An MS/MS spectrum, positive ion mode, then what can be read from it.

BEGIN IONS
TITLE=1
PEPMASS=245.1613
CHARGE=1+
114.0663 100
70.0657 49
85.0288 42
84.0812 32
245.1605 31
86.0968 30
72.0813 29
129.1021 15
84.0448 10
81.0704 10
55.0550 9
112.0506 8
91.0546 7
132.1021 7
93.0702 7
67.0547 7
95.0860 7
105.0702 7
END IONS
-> Ion formula probably C10H21N4O3+. RT 117 s.
Peaks: 55.0550 C4H7+ (loss of C6H14N4O3) | 67.0547 C5H7+ (loss of C5H14N4O3) | 70.0657 C4H8N+ (loss of C6H13N3O3) | 72.0813 C4H10N+ (loss of C6H11N3O3) | 81.0704 C6H9+ (loss of C4H12N4O3) | 84.0448 C4H6NO+ (loss of C6H15N3O2) | 84.0812 C5H10N+ (loss of C5H11N3O3) | 85.0288 C4H5O2+ (loss of C6H16N4O) | 86.0968 C5H12N+ (loss of C5H9N3O3) | 91.0546 C7H7+ (loss of C3H14N4O3) | 93.0702 C7H9+ (loss of C3H12N4O3) | 95.0860 C7H11+ (loss of C3H10N4O3) | 105.0702 C8H9+ (loss of C2H12N4O3) | 112.0506 C4H6N3O+ (loss of C6H15NO2) | 114.0663 C4H8N3O+ (loss of C6H13NO2) | 129.1021 C6H13N2O+ (loss of C4H8N2O2) | 132.1021 C6H14NO2+ (loss of C4H7N3O) | 245.1605 C10H21N4O3+ (precursor)

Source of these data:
Source: Mus musculus
Mass spectrometer: Q Exactive Plus
Material: large intestine tissue
Time: 10 days of treatment
Health: uninfected
Treatment: none (uninfected)
Intestine segment position: C
Data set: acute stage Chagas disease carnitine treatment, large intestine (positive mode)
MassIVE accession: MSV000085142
